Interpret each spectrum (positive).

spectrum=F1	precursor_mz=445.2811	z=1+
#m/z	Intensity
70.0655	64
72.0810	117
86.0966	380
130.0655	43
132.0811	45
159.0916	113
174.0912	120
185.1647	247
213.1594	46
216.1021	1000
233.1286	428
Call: Likely formula C24H36N4O4 ([M+H]+, ion C24H37N4O4+). Likely class: Carboxylic acids and derivatives. Confidence 0.88. It comes off at 4.1 min.
Assigned peaks: m/z 233.1286 C13H17N2O2+ | m/z 216.1021 C13H14NO2+ | m/z 213.1594 C11H21N2O2+ | m/z 185.1647 C10H21N2O+ | m/z 174.0912 C11H12NO+ | m/z 159.0916 C10H11N2+ | m/z 132.0811 C9H10N+ | m/z 130.0655 C9H8N+ | m/z 86.0966 C5H12N+ | m/z 72.0810 C4H10N+ | m/z 70.0655 C4H8N+

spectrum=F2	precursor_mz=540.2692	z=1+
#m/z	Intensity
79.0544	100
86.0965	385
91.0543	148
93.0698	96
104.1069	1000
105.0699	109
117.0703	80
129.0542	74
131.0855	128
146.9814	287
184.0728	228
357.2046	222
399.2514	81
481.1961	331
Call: Mass differences fit C3H9N to 481.1961. Small ions: 131.0855 C10H11+, 129.0542 C6H9O3+, 117.0703 C9H9+, 105.0699 C8H9+, 104.1069 C5H14NO+, 93.0698 C7H9+, 91.0543 C7H7+, 86.0965 C5H12N+, 79.0544 C6H7+. Commonly read as 104.1069 (choline), though other structures fit. Formula candidates: C25H44NNaO8P+ 0.10. It comes off at 4.4 min.

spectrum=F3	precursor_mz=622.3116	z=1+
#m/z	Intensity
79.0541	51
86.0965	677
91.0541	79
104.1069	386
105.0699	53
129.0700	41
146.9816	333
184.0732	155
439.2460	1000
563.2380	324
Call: Tentatively the lipid PC 22:5;O (C30H50NO9P, [M+Na]+). Confidence 0.60. It comes off at 4.3 min.
Assigned peaks: m/z 563.2380 C27H41NaO9P+ (loss of C3H9N) | m/z 146.9816 C2H5NaO4P+ | m/z 129.0700 C10H9+ | m/z 105.0699 C8H9+ | m/z 104.1069 C5H14NO+ | m/z 91.0541 C7H7+ | m/z 86.0965 C5H12N+ | m/z 79.0541 C6H7+

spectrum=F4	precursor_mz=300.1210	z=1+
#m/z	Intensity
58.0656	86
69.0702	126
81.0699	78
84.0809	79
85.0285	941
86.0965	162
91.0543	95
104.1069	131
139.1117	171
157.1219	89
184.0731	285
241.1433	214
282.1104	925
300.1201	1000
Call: Likely the lipid LPC 2:0 (C10H22NO7P, [M+H]+). Confidence 0.71. It comes off at 4.0 min.
Assigned peaks: m/z 300.1201 C10H23NO7P+ (precursor) | m/z 282.1104 C10H21NO6P+ (loss of H2O) | m/z 184.0731 C5H15NO4P+ (loss of C5H8O3) | m/z 157.1219 C9H17O2+ (loss of CH6NO5P) | m/z 139.1117 C9H15O+ (loss of CH8NO6P) | m/z 104.1069 C5H14NO+ (loss of C5H9O6P) | m/z 91.0543 C7H7+ | m/z 86.0965 C5H12N+ | m/z 85.0285 C4H5O2+ | m/z 84.0809 C5H10N+ | m/z 81.0699 C6H9+ | m/z 69.0702 C5H9+ | m/z 58.0656 C3H8N+

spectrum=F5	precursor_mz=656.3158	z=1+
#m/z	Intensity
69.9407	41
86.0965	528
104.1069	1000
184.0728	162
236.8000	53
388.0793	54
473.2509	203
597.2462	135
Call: Best ion formula, uncertain: C30H52NNaO11P+. Confidence 0.61. It comes off at 4.2 min.
Assigned peaks: m/z 388.0793 C15H19NO9P+ | m/z 104.1069 C5H14NO+ | m/z 86.0965 C5H12N+

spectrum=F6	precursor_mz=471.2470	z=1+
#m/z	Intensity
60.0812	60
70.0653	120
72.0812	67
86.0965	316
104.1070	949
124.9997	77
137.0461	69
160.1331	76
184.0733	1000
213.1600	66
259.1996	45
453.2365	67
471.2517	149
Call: Likely formula C19H39N2O9P ([M+H]+, ion C19H40N2O9P+). Confidence 0.76. It comes off at 4.1 min.
Assigned peaks: m/z 471.2517 C19H40N2O9P+ (precursor) | m/z 453.2365 C19H38N2O8P+ (loss of H2O) | m/z 213.1600 C11H21N2O2+ | m/z 184.0733 C5H15NO4P+ | m/z 160.1331 C8H18NO2+ | m/z 124.9997 C2H6O4P+ | m/z 104.1070 C5H14NO+ | m/z 86.0965 C5H12N+ | m/z 72.0812 C4H10N+ | m/z 70.0653 C4H8N+ | m/z 60.0812 C3H10N+
Possible structures for C19H39N2O9P [M+H]+ (probability): C[N+](C)(C)CCOP(=O)([O-])OCC(O)COC(=O)CCCCCCCC(=O)NCCO (in silico) (18%) | other (82%)

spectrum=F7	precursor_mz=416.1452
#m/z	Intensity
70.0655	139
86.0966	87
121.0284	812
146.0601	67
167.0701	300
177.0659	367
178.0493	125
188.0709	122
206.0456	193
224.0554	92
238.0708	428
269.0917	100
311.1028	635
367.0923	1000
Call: Likely formula C20H21N3O7 ([M+H]+, ion C20H22N3O7+). Confidence 0.78. It comes off at 4.1 min.
Assigned peaks: m/z 367.0923 C19H15N2O6+ (loss of CH7NO) | m/z 311.1028 C17H15N2O4+ (loss of C3H7NO3) | m/z 269.0917 C15H13N2O3+ (loss of C5H9NO4) | m/z 238.0708 C11H12NO5+ (loss of C9H10N2O2) | m/z 224.0554 C10H10NO5+ (loss of C10H12N2O2) | m/z 206.0456 C10H8NO4+ | m/z 188.0709 C11H10NO2+ | m/z 178.0493 C9H8NO3+ | m/z 177.0659 C9H9N2O2+ | m/z 167.0701 C9H11O3+ | m/z 146.0601 C9H8NO+ | m/z 121.0284 C7H5O2+ | m/z 86.0966 C5H12N+ | m/z 70.0655 C4H8N+

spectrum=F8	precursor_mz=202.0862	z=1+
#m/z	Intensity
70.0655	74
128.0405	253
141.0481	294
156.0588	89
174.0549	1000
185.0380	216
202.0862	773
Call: Best ion formula, uncertain: C12H12NO2+. Confidence 0.57. It comes off at 4.0 min.
Assigned peaks: m/z 202.0862 C12H12NO2+ (precursor) | m/z 174.0549 C10H8NO2+ (loss of C2H4) | m/z 70.0655 C4H8N+ (loss of C8H4O2)

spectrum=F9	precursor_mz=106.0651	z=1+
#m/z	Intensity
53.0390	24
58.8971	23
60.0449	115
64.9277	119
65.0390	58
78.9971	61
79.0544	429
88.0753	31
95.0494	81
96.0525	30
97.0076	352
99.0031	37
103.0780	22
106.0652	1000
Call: Ion formula C7H8N+; adduct and structure open. Possibly formed in the source. It comes off at 3.8 min.

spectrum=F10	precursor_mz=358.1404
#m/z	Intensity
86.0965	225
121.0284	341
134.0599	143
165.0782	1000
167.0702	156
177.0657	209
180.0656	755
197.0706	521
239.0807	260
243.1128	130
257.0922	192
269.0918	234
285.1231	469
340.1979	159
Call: Formula candidates: C18H20N3O5+ 0.71. Top candidate: [M+H]+ of C18H19N3O5. Under C18H20N3O5+: fragment formulas: 285.1231 C16H17N2O3+, 269.0918 C15H13N2O3+, 257.0922 C14H13N2O3+, 243.1128 C14H15N2O2+, 239.0807 C14H11N2O2+, 197.0706 C12H9N2O+, 180.0656 C9H10NO3+, 177.0657 C9H9N2O2+, 167.0702 C9H11O3+, 134.0599 C8H8NO+, 121.0284 C7H5O2+, 86.0965 C5H12N+. It comes off at 4.2 min.

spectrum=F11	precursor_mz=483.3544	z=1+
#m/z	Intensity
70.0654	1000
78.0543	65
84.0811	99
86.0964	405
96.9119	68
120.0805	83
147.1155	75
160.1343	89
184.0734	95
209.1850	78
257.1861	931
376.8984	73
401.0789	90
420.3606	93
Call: Small ions: 120.0805 C8H10N+, 86.0964 C5H12N+, 84.0811 C5H10N+, 78.0543 C2H8NO2+, 70.0654 C4H8N+. Commonly read as 70.0654 (proline immonium), though other structures fit. Formula candidates: C25H47N4O5+ 0.16. It comes off at 4.1 min.

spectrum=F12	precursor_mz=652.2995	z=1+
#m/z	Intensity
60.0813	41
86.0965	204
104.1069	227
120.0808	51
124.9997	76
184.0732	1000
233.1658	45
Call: Small ions: 120.0808 C8H10N+, 104.1069 C5H14NO+, 86.0965 C5H12N+. Commonly read as 104.1069 (choline), though other structures fit. It comes off at 4.4 min.

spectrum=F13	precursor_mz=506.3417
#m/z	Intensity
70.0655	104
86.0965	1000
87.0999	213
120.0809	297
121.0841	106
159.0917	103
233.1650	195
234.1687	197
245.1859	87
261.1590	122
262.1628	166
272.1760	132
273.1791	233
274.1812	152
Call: Small ions: 159.0917 C10H11N2+, 120.0809 C8H10N+, 86.0965 C5H12N+, 70.0655 C4H8N+. Commonly read as 120.0809 (phenylalanine immonium), 86.0965 (leucine or isoleucine immonium), though other structures fit. It comes off at 3.9 min.

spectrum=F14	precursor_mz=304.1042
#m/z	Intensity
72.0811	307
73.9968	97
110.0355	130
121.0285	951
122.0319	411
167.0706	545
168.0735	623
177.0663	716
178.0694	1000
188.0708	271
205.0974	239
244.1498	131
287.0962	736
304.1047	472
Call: Small ions: 167.0706 C9H11O3+, 72.0811 C4H10N+. It comes off at 4.1 min.

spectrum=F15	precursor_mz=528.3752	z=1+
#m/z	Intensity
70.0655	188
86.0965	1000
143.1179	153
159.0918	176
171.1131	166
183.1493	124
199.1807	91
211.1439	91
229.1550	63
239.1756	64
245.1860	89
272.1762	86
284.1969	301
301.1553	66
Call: Small ions: 171.1131 C8H15N2O2+, 159.0918 C10H11N2+, 143.1179 C7H15N2O+, 86.0965 C5H12N+, 70.0655 C4H8N+. Commonly read as 159.0918 (tryptophan immonium), 86.0965 (leucine or isoleucine immonium), 70.0655 (proline immonium), though other structures fit. Formula candidates: C26H50N5O6+ 0.23. It comes off at 3.8 min.

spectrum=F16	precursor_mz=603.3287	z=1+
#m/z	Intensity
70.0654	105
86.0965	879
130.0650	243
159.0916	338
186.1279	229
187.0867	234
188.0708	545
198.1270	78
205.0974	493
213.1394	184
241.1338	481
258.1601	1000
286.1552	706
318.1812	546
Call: Likely formula C33H42N6O5 ([M+H]+, ion C33H43N6O5+). Likely class: Polypeptides. Confidence 0.82. It comes off at 4.0 min.
Assigned peaks: m/z 318.1812 C17H24N3O3+ | m/z 286.1552 C16H20N3O2+ | m/z 258.1601 C15H20N3O+ | m/z 241.1338 C15H17N2O+ | m/z 213.1394 C14H17N2+ | m/z 205.0974 C11H13N2O2+ | m/z 198.1270 C14H16N+ | m/z 188.0708 C11H10NO2+ | m/z 187.0867 C11H11N2O+ | m/z 186.1279 C13H16N+ | m/z 159.0916 C10H11N2+ | m/z 130.0650 C9H8N+ | m/z 86.0965 C5H12N+ | m/z 70.0654 C4H8N+

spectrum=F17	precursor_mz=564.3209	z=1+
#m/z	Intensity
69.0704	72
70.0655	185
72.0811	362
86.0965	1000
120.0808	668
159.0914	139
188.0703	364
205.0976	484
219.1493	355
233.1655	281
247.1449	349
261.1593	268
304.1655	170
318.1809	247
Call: Small ions: 159.0914 C10H11N2+, 120.0808 C8H10N+, 86.0965 C5H12N+, 72.0811 C4H10N+, 70.0655 C4H8N+, 69.0704 C5H9+. Commonly read as 120.0808 (phenylalanine immonium), 86.0965 (leucine or isoleucine immonium), 70.0655 (proline immonium), though other structures fit. It comes off at 3.9 min.

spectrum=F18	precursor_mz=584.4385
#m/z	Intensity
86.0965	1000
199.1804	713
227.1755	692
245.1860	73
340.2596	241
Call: Tentatively CC(C)CC(N)C(=O)NC(CC(C)C)C(=O)NC(CC(C)C)C(=O)NC(CC(C)C)C(=O)NC(CC(C)C)C(=O)O or a related isomer (C30H57N5O6, [M+H]+). Confidence 0.51. It comes off at 4.1 min.
Assigned peaks: m/z 340.2596 C18H34N3O3+ | m/z 245.1860 C12H25N2O3+ | m/z 227.1755 C12H23N2O2+ | m/z 199.1804 C11H23N2O+ | m/z 86.0965 C5H12N+
Possible structures for C30H57N5O6 [M+H]+ (probability): CC(C)CC(N)C(=O)NC(CC(C)C)C(=O)NC(CC(C)C)C(=O)NC(CC(C)C)C(=O)NC(CC(C)C)C(=O)O (24%) | other (76%)

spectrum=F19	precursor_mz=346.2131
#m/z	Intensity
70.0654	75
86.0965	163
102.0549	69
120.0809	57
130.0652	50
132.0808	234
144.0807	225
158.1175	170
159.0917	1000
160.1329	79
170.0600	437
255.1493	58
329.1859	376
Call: Tentatively CCOC(=O)C(CC(C)C)NC(=O)C(N)Cc1c[nH]c2ccccc12 or a related isomer (C19H27N3O3, [M+H]+). Likely class: Carboxylic acids and derivatives. Confidence 0.70. It comes off at 4.0 min.
Assigned peaks: m/z 329.1859 C19H25N2O3+ (loss of NH3) | m/z 255.1493 C16H19N2O+ (loss of C3H9NO2) | m/z 170.0600 C11H8NO+ (loss of C8H20N2O2) | m/z 160.1329 C8H18NO2+ (loss of C11H10N2O) | m/z 159.0917 C10H11N2+ (loss of C9H17NO3) | m/z 158.1175 C8H16NO2+ (loss of C11H12N2O) | m/z 144.0807 C10H10N+ | m/z 132.0808 C9H10N+ | m/z 130.0652 C9H8N+ | m/z 120.0809 C8H10N+ | m/z 102.0549 C4H8NO2+ | m/z 86.0965 C5H12N+ | m/z 70.0654 C4H8N+
Possible structures for C19H27N3O3 [M+H]+ (probability): CCOC(=O)C(CC(C)C)NC(=O)C(N)Cc1c[nH]c2ccccc12 (70%) | other (30%)

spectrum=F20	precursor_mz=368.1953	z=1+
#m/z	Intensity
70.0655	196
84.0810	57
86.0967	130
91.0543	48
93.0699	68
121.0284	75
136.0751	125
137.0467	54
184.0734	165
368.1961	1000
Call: Small ions: 93.0699 C7H9+, 91.0543 C7H7+, 86.0967 C5H12N+, 84.0810 C5H10N+, 70.0655 C4H8N+. Commonly read as 91.0543 (benzyl or tropylium), 84.0810 (lysine or pipecolate immonium), 70.0655 (proline immonium), though other structures fit. It comes off at 4.0 min.

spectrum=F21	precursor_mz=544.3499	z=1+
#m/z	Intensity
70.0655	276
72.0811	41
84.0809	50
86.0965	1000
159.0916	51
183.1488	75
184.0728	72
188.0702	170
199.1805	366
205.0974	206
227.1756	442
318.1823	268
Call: Best ion formula, uncertain: C29H46N5O5+. Confidence 0.79. It comes off at 3.9 min.
Assigned peaks: m/z 318.1823 C19H26O4+• | m/z 227.1756 C12H23N2O2+ | m/z 205.0974 C11H13N2O2+ | m/z 199.1805 C11H23N2O+ | m/z 188.0702 C11H10NO2+ | m/z 183.1488 C10H19N2O+ | m/z 159.0916 C10H11N2+ | m/z 86.0965 C5H12N+ | m/z 84.0809 C5H10N+ | m/z 72.0811 C4H10N+ | m/z 70.0655 C4H8N+

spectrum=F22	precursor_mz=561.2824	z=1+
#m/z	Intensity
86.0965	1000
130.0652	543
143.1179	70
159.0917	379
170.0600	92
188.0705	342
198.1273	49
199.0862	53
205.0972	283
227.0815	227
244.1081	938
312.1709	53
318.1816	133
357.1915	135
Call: Likely formula C30H36N6O5 ([M+H]+, ion C30H37N6O5+). Confidence 0.85. It comes off at 3.9 min.
Assigned peaks: m/z 357.1915 C19H25N4O3+ | m/z 318.1816 C17H24N3O3+ | m/z 312.1709 C18H22N3O2+ | m/z 244.1081 C13H14N3O2+ | m/z 227.0815 C13H11N2O2+ | m/z 205.0972 C11H13N2O2+ | m/z 199.0862 C12H11N2O+ | m/z 198.1273 C14H16N+ | m/z 188.0705 C11H10NO2+ | m/z 170.0600 C11H8NO+ | m/z 159.0917 C10H11N2+ | m/z 143.1179 C7H15N2O+ | m/z 130.0652 C9H8N+ | m/z 86.0965 C5H12N+

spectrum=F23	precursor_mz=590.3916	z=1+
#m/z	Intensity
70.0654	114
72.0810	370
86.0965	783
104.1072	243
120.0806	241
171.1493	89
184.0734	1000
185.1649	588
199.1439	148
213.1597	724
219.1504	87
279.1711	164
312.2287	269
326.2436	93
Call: Small ions: 171.1493 C9H19N2O+, 120.0806 C8H10N+, 104.1072 C5H14NO+, 86.0965 C5H12N+, 72.0810 C4H10N+, 70.0654 C4H8N+. Commonly read as 120.0806 (phenylalanine immonium), 104.1072 (choline), though other structures fit. Formula candidates: C31H52N5O6+ 0.18. It comes off at 3.9 min.

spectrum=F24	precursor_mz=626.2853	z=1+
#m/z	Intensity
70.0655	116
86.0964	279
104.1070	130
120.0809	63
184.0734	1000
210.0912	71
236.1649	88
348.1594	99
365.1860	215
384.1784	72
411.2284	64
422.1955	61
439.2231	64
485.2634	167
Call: Small ions: 120.0809 C8H10N+, 104.1070 C5H14NO+, 86.0964 C5H12N+, 70.0655 C4H8N+. Formula candidates: C34H41N3NaO7+ 0.13. It comes off at 4.1 min.

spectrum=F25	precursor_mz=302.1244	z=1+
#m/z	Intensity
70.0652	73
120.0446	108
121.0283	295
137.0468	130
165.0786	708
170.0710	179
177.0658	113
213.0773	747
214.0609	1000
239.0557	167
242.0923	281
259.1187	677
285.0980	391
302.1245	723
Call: Likely formula C14H15N5O3 ([M+H]+, ion C14H16N5O3+). Confidence 0.82. It comes off at 4.4 min.
Assigned peaks: m/z 302.1245 C14H16N5O3+ (precursor) | m/z 285.0980 C14H13N4O3+ (loss of NH3) | m/z 259.1187 C13H15N4O2+ (loss of HNCO) | m/z 242.0923 C13H12N3O2+ (loss of CH4N2O) | m/z 239.0557 C12H7N4O2+ (loss of C2H9NO) | m/z 214.0609 C11H8N3O2+ (loss of C3H8N2O) | m/z 213.0773 C11H9N4O+ (loss of C3H7NO2) | m/z 177.0658 C9H9N2O2+ (loss of C5H7N3O) | m/z 170.0710 C10H8N3+ (loss of C4H8N2O3) | m/z 165.0786 C9H11NO2+• | m/z 137.0468 C7H7NO2+• | m/z 121.0283 C7H5O2+ (loss of C7H11N5O) | m/z 120.0446 C7H6NO+ (loss of C7H10N4O2) | m/z 70.0652 C4H8N+

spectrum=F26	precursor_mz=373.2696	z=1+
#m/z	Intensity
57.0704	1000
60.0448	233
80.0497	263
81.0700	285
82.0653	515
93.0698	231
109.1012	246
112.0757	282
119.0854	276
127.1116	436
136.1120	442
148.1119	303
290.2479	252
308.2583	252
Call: Formula candidates: C19H37N2O5+ 0.79. Top candidate: [M+H]+ of C19H36N2O5. Under C19H37N2O5+: assigned ions: 148.1119 C10H14N+, 136.1120 C9H14N+, 127.1116 C8H15O+, 119.0854 C9H11+, 112.0757 C6H10NO+, 109.1012 C8H13+, 93.0698 C7H9+, 82.0653 C5H8N+, 81.0700 C6H9+, 80.0497 C5H6N+, 60.0448 C2H6NO+, 57.0704 C4H9+. It comes off at 4.5 min.

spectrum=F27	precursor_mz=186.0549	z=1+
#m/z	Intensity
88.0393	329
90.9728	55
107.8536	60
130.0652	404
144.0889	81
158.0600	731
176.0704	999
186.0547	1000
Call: Best ion formula, uncertain: C11H8NO2+. It comes off at 4.2 min.

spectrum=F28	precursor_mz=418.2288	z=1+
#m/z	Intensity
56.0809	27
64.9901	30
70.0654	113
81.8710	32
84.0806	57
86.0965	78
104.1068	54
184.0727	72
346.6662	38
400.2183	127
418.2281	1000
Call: Mass differences fit H2O to 400.2183. Formula candidates: C16H36NO11+ 0.73. Top candidate: [M+H]+ of C16H35NO11. Under C16H36NO11+: assigned ions: 400.2183 C16H34NO10+, 104.1068 C5H14NO+, 86.0965 C5H12N+, 84.0806 C5H10N+, 70.0654 C4H8N+. It comes off at 4.2 min.

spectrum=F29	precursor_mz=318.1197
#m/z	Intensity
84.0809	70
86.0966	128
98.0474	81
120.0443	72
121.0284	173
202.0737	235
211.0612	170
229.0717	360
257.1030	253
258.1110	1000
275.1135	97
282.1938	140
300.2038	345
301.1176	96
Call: Small ions: 86.0966 C5H12N+, 84.0809 C5H10N+. It comes off at 4.2 min.

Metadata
Source given for the study: environmental samples
Acquired on: Q Exactive
Study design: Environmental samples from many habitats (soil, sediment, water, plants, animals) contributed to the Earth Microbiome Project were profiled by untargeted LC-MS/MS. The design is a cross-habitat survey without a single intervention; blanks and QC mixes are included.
Method: C18 reversed-phase, positive mode, Q Exactive DDA
Dataset: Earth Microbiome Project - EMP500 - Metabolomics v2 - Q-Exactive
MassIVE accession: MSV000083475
